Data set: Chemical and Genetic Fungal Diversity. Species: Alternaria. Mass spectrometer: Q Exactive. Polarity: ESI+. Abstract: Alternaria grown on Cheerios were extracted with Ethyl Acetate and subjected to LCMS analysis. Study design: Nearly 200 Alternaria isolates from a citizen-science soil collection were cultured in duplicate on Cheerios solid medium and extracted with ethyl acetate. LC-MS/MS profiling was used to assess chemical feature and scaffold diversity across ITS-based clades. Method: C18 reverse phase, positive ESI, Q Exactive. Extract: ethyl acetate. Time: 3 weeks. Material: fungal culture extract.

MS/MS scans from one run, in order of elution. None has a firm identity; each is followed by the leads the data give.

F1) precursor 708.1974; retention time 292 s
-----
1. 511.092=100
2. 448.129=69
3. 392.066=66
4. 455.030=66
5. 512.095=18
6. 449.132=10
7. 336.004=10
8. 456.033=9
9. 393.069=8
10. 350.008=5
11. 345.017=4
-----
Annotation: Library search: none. Formula: undetermined.

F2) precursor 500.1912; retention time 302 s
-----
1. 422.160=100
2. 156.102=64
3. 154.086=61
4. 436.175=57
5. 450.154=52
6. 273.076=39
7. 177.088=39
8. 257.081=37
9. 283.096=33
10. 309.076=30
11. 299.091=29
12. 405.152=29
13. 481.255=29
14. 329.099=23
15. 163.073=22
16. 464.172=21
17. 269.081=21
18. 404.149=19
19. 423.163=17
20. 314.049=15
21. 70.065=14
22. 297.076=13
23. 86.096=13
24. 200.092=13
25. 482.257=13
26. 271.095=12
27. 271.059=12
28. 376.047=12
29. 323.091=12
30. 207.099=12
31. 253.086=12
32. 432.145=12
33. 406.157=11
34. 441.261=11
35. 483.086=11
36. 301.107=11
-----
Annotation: Ion C26H30NO9+, likely [M+H]+ of C26H29NO9; structure open.
Peak assignments: 70.065: C4H8N+ | 86.096: C5H12N+ | 154.086: C8H12NO2+ | 156.102: C8H14NO2+ | 200.092: C9H14NO4+ | 253.086: C16H13O3+ | 257.081: C15H13O4+ | 269.081: C16H13O4+ | 271.059: C15H11O5+ | 273.076: C15H13O5+ | 283.096: C17H15O4+ | 297.076: C17H13O5+ | 299.091: C17H15O5+ | 301.107: C17H17O5+ (loss of C9H13NO4) | 309.076: C18H13O5+ (loss of C8H17NO4) | 323.091: C19H15O5+ (loss of C7H15NO4) | 404.149: C24H22NO5+ (loss of C2H8O4) | 422.160: C24H24NO6+ (loss of C2H6O3) | 432.145: C25H22NO6+ (loss of CH8O3) | 436.175: C25H26NO6+ (loss of CH2O2 + H2O) | 450.154: C25H24NO7+ (loss of CH6O2) | 464.172: C26H26NO7+ (loss of 2 H2O)

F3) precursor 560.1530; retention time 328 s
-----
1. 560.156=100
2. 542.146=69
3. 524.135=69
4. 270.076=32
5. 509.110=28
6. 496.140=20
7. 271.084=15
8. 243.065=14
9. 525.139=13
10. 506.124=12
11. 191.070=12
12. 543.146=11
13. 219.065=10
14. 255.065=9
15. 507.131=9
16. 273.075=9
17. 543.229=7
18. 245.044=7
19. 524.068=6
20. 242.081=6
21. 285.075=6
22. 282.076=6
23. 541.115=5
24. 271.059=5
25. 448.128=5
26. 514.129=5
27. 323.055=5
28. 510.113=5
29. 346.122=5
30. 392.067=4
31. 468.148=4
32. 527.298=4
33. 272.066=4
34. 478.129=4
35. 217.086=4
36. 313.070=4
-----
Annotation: [M+H]+ of C30H25NO10; a weak lead is COc1cc(O)c2c(c1)C1=CC3=Nc4cc(C)c(-c5cc(OC)cc(O)c5C(=O)O)cc4OC3(O)CC1(C)OC2=O or something close to it.
Peak assignments: 191.070: C11H11O3+ | 217.086: C13H13O3+ | 219.065: C12H11O4+ | 242.081: C14H12NO3+ | 243.065: C14H11O4+ | 245.044: C13H9O5+ | 255.065: C15H11O4+ | 270.076: C15H12NO4+ | 271.059: C15H11O5+ | 271.084: C15H13NO4+• | 273.075: C15H13O5+ | 282.076: C16H12NO4+ | 285.075: C16H13O5+ | 313.070: C17H13O6+ | 323.055: C18H11O6+ | 346.122: C25H16NO+ | 478.129: C29H20NO6+ (loss of CH6O4) | 496.140: C29H22NO7+ (loss of CH2O2 + H2O) | 506.124: C30H20NO7+ (loss of 3 H2O) | 507.131: C30H21NO7+• | 509.110: C29H19NO8+• | 524.135: C30H22NO8+ (loss of 2 H2O) | 542.146: C30H24NO9+ (loss of H2O) | 560.156: precursor
Possible structures for C30H25NO10 [M+H]+ (probability): COc1cc(O)c2c(c1)C1=CC3=Nc4cc(C)c(-c5cc(OC)cc(O)c5C(=O)O)cc4OC3(O)CC1(C)OC2=O, p=0.41 | something else, p=0.59

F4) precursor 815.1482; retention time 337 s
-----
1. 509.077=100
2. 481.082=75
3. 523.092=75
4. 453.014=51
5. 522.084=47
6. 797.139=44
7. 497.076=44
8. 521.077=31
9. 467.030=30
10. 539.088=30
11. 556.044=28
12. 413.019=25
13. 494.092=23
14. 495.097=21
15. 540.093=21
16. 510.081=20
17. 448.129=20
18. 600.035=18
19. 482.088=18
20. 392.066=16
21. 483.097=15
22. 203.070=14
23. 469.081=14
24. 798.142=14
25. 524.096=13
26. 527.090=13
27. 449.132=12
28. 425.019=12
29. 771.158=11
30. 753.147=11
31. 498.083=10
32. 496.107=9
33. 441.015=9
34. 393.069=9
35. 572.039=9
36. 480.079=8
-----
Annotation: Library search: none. Formula: undetermined. Losses from the precursor: H2O to 797.139, CO2 to 771.158.

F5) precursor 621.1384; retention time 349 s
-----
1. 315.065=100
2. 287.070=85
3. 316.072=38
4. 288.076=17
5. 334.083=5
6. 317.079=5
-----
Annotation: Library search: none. Tentative formulas, best first: C21H30N2NaO18+, score 0.08.

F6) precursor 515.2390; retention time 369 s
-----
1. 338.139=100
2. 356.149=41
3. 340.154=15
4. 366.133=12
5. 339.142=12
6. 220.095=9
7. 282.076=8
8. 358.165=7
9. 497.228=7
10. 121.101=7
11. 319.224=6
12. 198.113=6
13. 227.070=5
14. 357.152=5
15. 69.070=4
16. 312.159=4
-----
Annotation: Ion C27H35N2O8+, likely [M+H]+ of C27H34N2O8; structure open.
Peak assignments: 69.070: C5H9+ | 121.101: C9H13+ | 198.113: C10H16NO3+ | 227.070: C14H11O3+ | 282.076: C16H12NO4+ | 312.159: C19H22NO3+ | 338.139: C20H20NO4+ (loss of C7H15NO4) | 340.154: C20H22NO4+ (loss of C7H13NO4) | 356.149: C20H22NO5+ (loss of C7H13NO3) | 358.165: C20H24NO5+ (loss of C7H11NO3) | 366.133: C21H20NO5+ (loss of C6H15NO3) | 497.228: C27H33N2O7+ (loss of H2O)

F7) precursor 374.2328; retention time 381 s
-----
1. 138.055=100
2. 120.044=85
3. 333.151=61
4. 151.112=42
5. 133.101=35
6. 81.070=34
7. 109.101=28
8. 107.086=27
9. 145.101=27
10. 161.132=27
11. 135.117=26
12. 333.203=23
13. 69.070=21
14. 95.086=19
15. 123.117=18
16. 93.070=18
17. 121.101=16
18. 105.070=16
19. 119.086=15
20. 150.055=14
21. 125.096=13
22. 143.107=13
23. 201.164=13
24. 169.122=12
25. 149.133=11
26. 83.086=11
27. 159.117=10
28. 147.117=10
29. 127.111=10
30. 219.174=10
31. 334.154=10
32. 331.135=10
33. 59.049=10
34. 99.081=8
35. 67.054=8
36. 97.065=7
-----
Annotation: Ion C22H32NO4+, likely [M+H]+ of C22H31NO4; structure open.
Peak assignments: 59.049: C3H7O+ | 67.054: C5H7+ | 69.070: C5H9+ | 81.070: C6H9+ | 83.086: C6H11+ | 93.070: C7H9+ | 95.086: C7H11+ | 97.065: C6H9O+ | 99.081: C6H11O+ | 105.070: C8H9+ | 107.086: C8H11+ | 109.101: C8H13+ | 119.086: C9H11+ | 120.044: C7H6NO+ | 121.101: C9H13+ | 123.117: C9H15+ | 125.096: C8H13O+ | 127.111: C8H15O+ | 133.101: C10H13+ | 135.117: C10H15+ | 138.055: C7H8NO2+ | 143.107: C8H15O2+ | 145.101: C11H13+ | 147.117: C11H15+ | 149.133: C11H17+ | 150.055: C8H8NO2+ | 151.112: C10H15O+ | 159.117: C12H15+ | 161.132: C12H17+ | 169.122: C10H17O2+ | 201.164: C15H21+ (loss of C7H11NO4) | 219.174: C15H23O+ (loss of C7H9NO3)

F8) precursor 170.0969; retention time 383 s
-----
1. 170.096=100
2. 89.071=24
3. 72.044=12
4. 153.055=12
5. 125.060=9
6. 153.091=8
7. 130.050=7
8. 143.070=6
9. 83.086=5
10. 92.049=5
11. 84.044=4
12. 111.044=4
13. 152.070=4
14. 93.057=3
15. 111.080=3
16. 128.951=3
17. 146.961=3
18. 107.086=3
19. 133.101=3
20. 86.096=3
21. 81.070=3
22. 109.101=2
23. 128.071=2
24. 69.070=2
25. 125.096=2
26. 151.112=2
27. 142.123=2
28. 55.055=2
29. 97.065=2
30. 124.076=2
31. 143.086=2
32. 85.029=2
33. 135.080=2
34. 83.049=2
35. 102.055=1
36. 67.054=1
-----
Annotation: Ion formula probably C12H12N+. This spectrum alone may not be enough to confirm it.

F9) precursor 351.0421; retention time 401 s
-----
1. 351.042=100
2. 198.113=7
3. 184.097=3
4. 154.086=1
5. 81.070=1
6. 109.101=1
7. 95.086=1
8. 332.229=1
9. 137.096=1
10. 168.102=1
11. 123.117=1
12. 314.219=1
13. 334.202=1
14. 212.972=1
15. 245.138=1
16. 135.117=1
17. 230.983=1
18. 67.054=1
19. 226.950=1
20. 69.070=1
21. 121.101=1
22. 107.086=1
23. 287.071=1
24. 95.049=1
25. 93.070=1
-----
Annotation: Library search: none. Formula: undetermined. Low-mass fragments fit 137.096 C9H13O+, 135.117 C10H15+, 123.117 C9H15+, 121.101 C9H13+, 109.101 C8H13+, 107.086 C8H11+, 95.086 C7H11+, 95.049 C6H7O+, 93.070 C7H9+, 81.070 C6H9+, 69.070 C5H9+, 67.054 C5H7+.

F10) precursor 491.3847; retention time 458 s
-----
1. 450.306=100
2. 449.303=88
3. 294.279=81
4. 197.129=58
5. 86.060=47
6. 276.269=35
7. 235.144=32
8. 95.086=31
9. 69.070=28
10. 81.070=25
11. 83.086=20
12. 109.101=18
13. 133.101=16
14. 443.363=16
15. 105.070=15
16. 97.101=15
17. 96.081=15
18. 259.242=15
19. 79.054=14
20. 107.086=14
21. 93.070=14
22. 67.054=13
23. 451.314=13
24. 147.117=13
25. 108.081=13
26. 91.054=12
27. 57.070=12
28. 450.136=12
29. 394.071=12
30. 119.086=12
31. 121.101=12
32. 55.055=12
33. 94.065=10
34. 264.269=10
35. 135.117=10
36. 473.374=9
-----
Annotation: Ion formula C29H51N2O4+; adduct and structure open.
Peak assignments: 55.055: C4H7+ | 57.070: C4H9+ | 67.054: C5H7+ | 69.070: C5H9+ | 79.054: C6H7+ | 81.070: C6H9+ | 83.086: C6H11+ | 86.060: C4H8NO+ | 91.054: C7H7+ | 93.070: C7H9+ | 94.065: C6H8N+ | 95.086: C7H11+ | 96.081: C6H10N+ | 97.101: C7H13+ | 105.070: C8H9+ | 107.086: C8H11+ | 108.081: C7H10N+ | 109.101: C8H13+ | 119.086: C9H11+ | 121.101: C9H13+ | 133.101: C10H13+ | 135.117: C10H15+ | 147.117: C11H15+ | 197.129: C10H17N2O2+ | 235.144: C13H19N2O2+ | 259.242: C19H31+ | 264.269: C18H34N+ | 276.269: C19H34N+ | 294.279: C19H36NO+ (loss of C10H15NO3) | 443.363: C28H47N2O2+ (loss of CH4O2) | 473.374: C29H49N2O3+ (loss of H2O)

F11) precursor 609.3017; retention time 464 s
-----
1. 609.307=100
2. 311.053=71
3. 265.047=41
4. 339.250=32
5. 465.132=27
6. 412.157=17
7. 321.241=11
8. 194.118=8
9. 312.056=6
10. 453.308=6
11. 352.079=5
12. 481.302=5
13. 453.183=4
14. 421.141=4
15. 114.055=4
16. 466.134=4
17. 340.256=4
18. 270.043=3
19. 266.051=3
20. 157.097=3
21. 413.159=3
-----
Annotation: Ion C33H46NaO9+, likely [M+Na]+ of C33H46O9; structure open.
Peak assignments: 265.047: C14H10NaO4+ | 311.053: C15H12NaO6+ | 321.241: C18H34NaO3+ | 339.250: C18H36NaO4+ | 609.307: precursor

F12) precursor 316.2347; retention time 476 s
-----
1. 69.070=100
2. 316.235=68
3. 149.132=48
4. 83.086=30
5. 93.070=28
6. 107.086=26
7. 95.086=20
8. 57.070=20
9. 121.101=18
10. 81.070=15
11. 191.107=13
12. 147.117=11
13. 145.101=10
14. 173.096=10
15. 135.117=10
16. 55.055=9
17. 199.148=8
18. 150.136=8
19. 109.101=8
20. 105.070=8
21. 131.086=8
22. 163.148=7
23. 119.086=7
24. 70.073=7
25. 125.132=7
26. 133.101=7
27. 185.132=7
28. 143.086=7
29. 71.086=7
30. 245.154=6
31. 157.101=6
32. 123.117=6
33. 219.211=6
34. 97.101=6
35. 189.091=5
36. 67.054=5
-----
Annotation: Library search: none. Formula: undetermined. Low-mass fragments fit 163.148 C12H19+, 149.132 C11H17+, 147.117 C11H15+, 135.117 C10H15+, 133.101 C10H13+, 125.132 C9H17+, 123.117 C9H15+, 121.101 C9H13+, 119.086 C9H11+, 109.101 C8H13+, 107.086 C8H11+, 105.070 C8H9+, 97.101 C7H13+, 95.086 C7H11+, 93.070 C7H9+, 83.086 C6H11+, 81.070 C6H9+, 71.086 C5H11+, 69.070 C5H9+, 67.054 C5H7+, 57.070 C4H9+, 55.055 C4H7+.

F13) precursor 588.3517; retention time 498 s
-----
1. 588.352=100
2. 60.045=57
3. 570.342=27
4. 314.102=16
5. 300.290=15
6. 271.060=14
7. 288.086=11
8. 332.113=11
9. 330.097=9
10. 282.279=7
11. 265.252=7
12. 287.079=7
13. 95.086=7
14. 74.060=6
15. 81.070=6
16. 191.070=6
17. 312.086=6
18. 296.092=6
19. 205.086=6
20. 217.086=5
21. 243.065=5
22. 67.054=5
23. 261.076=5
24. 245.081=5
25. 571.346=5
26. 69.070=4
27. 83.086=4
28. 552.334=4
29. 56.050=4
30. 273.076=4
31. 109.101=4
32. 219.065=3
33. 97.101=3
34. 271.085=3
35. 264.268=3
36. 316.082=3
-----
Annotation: Ion formula probably C33H50NO8+.
Peak assignments: 56.050: C3H6N+ | 60.045: C2H6NO+ | 67.054: C5H7+ | 69.070: C5H9+ | 74.060: C3H8NO+ | 81.070: C6H9+ | 83.086: C6H11+ | 95.086: C7H11+ | 97.101: C7H13+ | 109.101: C8H13+ | 191.070: C11H11O3+ | 205.086: C12H13O3+ | 217.086: C13H13O3+ | 219.065: C12H11O4+ | 243.065: C14H11O4+ | 245.081: C14H13O4+ | 261.076: C14H13O5+ | 264.268: C18H34N+ | 265.252: C18H33O+ | 271.060: C15H11O5+ | 273.076: C15H13O5+ | 282.279: C18H36NO+ | 287.079: C15H13NO5+• | 288.086: C15H14NO5+ | 296.092: C17H14NO4+ | 300.290: C18H38NO2+ | 312.086: C17H14NO5+ | 314.102: C17H16NO5+ | 316.082: C16H14NO6+ | 330.097: C17H16NO6+ | 332.113: C17H18NO6+ | 570.342: C33H48NO7+ (loss of H2O) | 588.352: precursor

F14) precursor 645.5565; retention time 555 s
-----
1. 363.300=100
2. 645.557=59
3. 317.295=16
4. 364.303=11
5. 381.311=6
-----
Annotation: Ion formula probably C40H73N2O4+.
Peak assignments: 317.295: C21H37N2+ | 363.300: C22H39N2O2+ | 381.311: C22H41N2O3+ | 645.557: precursor

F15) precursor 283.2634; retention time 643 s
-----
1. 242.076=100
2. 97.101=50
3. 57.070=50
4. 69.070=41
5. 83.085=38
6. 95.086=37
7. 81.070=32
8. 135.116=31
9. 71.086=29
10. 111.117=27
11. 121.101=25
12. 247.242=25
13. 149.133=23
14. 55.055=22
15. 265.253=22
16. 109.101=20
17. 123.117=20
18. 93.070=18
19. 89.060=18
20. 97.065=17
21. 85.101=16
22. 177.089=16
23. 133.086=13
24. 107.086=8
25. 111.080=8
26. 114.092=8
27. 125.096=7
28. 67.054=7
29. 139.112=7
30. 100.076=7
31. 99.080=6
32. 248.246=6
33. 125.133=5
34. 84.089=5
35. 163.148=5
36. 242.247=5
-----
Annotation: Ion formula C18H35O2+; adduct and structure open.
Peak assignments: 55.055: C4H7+ | 57.070: C4H9+ | 67.054: C5H7+ | 69.070: C5H9+ | 71.086: C5H11+ | 81.070: C6H9+ | 83.085: C6H11+ | 85.101: C6H13+ (loss of C12H22O2) | 93.070: C7H9+ (loss of C11H26O2) | 95.086: C7H11+ (loss of C11H24O2) | 97.065: C6H9O+ (loss of C12H26O) | 97.101: C7H13+ (loss of C11H22O2) | 99.080: C6H11O+ (loss of C12H24O) | 107.086: C8H11+ (loss of C10H24O2) | 109.101: C8H13+ (loss of C10H22O2) | 111.080: C7H11O+ (loss of C11H24O) | 111.117: C8H15+ (loss of C10H20O2) | 121.101: C9H13+ (loss of C9H22O2) | 123.117: C9H15+ (loss of C9H20O2) | 125.096: C8H13O+ (loss of C10H22O) | 125.133: C9H17+ (loss of C9H18O2) | 135.116: C10H15+ (loss of C8H20O2) | 139.112: C9H15O+ (loss of C9H20O) | 149.133: C11H17+ (loss of C7H18O2) | 247.242: C18H31+ (loss of 2 H2O) | 265.253: C18H33O+ (loss of H2O)

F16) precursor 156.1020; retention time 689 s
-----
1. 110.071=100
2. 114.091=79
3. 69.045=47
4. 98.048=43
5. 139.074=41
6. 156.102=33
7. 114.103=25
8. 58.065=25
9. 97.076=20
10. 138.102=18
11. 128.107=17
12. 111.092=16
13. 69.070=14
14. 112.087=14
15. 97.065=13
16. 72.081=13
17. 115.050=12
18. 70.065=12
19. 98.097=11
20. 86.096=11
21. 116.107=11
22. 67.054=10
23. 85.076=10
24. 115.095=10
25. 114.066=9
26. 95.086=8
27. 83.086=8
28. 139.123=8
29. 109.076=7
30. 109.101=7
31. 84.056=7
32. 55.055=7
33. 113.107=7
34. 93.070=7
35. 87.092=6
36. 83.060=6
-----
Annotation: Ion C8H14NO2+, likely [M+H]+ of C8H13NO2; structure open.
